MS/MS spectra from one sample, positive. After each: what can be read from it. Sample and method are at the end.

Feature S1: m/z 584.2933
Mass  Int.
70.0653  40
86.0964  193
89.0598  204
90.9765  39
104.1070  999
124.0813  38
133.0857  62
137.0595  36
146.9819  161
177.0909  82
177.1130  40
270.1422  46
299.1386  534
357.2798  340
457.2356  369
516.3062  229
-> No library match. No confident formula. Small ions: 133.0857 C6H13O3+, 104.1070 C5H14NO+, 89.0598 C4H9O2+, 86.0964 C5H12N+. tR 5.8 min.

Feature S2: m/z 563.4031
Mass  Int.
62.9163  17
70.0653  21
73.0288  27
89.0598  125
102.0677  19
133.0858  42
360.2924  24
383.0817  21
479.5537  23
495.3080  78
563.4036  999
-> Tentatively O=C(O)CCCCCCCCCCCNC(=O)CCCCC(=O)NCCCCCCCCCCCC(=O)O or a related isomer (C30H56N2O6, [M+Na]+). Another ion of the same compound would help confirm this. (p = 0.69). tR 5.8 min.
Fragment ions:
- 563.4036 precursor
- 73.0288 C3H5O2+
- 70.0653 C4H8N+

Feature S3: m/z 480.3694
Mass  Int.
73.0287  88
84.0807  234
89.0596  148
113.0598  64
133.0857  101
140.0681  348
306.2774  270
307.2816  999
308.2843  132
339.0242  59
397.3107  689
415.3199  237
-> Best ion formula, uncertain: C28H50NO5+. This scan alone may not settle the call. tR 5.8 min.

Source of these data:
Species: Homo sapiens
Mass spectrometer: Q Exactive
Preparation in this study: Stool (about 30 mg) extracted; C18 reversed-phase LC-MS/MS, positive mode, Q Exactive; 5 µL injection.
This injection: clinical group: inflammatory bowel disease; method: C18 reversed-phase, positive mode, Q Exactive; material: feces
Study: SEED - Hyperbaric
MassIVE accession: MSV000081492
